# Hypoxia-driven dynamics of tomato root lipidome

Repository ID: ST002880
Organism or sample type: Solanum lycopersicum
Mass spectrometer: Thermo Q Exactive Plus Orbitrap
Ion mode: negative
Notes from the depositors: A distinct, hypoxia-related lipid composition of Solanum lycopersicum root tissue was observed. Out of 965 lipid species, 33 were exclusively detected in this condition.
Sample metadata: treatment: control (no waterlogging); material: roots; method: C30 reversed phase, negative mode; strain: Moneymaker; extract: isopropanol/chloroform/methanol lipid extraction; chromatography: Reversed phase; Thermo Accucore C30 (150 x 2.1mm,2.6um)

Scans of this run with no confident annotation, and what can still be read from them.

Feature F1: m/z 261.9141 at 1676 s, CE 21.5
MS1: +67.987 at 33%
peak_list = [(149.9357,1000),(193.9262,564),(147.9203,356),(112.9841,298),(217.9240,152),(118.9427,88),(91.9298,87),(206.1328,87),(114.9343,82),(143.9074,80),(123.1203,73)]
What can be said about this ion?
Likely inorganic or metal-containing ion. Confidence 0.80.

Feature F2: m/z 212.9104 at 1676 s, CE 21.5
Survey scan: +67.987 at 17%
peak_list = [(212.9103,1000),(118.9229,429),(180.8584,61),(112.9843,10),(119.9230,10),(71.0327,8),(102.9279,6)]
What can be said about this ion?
Likely inorganic or metal-containing ion. Confidence 0.80.

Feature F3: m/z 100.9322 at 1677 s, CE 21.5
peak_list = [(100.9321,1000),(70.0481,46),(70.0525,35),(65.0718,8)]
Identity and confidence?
Likely inorganic or metal-containing ion. A better scan would help confirm this. Confidence 0.78.

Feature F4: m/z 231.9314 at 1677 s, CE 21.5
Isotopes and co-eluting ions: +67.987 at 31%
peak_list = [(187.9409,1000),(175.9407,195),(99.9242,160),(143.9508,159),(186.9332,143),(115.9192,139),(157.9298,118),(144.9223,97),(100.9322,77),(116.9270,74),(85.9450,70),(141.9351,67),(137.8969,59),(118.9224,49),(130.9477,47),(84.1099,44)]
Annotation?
Likely inorganic or metal-containing ion. Confidence 0.80.

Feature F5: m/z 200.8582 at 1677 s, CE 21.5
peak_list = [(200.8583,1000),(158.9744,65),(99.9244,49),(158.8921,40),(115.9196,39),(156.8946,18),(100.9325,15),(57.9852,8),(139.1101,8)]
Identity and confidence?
Likely inorganic or metal-containing ion. Confidence 0.80.

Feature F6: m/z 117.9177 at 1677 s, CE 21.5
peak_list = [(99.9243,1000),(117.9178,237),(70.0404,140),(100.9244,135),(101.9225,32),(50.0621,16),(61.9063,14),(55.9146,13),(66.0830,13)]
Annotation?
Likely inorganic or metal-containing ion. A better scan would help confirm this. Confidence 0.78. The spectrum may be mixed.

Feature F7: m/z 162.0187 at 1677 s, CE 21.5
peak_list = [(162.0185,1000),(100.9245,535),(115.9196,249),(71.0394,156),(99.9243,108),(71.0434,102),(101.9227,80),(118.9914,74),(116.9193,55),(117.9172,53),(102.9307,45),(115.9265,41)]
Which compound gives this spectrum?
Likely inorganic or metal-containing ion. Confidence 0.80. The spectrum may be mixed.

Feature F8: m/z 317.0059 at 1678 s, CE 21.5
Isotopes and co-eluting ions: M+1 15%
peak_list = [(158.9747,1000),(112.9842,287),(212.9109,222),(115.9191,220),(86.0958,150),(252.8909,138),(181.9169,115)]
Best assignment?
Likely inorganic or metal-containing ion. Confidence 0.80.

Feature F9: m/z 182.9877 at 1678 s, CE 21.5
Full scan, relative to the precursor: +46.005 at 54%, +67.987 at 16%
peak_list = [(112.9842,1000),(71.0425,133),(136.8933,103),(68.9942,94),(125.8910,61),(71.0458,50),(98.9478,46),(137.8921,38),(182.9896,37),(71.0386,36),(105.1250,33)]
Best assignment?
Likely inorganic or metal-containing ion. A better scan would help confirm this. Confidence 0.78.

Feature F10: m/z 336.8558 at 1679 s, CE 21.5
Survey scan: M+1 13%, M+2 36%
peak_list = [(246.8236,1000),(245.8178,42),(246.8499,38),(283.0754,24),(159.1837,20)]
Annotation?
Likely inorganic or metal-containing ion. A better scan would help confirm this. Confidence 0.78.

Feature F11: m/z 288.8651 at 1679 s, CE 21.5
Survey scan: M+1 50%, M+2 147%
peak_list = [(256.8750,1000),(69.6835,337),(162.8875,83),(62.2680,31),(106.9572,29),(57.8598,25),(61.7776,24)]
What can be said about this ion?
Likely inorganic or metal-containing ion. A better scan would help confirm this. Confidence 0.78.

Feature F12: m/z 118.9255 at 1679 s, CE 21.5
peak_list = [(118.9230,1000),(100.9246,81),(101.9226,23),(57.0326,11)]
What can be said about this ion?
Likely inorganic or metal-containing ion. A better scan would help confirm this. Confidence 0.78.

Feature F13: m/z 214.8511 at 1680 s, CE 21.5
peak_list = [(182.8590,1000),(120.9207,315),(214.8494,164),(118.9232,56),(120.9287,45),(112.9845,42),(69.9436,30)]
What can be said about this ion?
Likely inorganic or metal-containing ion. A better scan would help confirm this. Confidence 0.78. The spectrum may be mixed.

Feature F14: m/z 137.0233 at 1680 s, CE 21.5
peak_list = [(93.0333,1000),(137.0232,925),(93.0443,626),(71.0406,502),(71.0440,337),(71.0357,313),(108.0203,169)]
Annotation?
Precursor loses CO2 to 93.0333. The spectrum may be mixed.

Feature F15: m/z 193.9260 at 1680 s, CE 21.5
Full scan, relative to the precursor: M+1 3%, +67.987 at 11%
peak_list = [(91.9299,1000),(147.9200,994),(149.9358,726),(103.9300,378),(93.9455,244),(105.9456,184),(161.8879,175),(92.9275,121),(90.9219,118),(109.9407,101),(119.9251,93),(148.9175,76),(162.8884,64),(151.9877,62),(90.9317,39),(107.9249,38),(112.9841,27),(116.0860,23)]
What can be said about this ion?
Likely inorganic or metal-containing ion. Confidence 0.80.
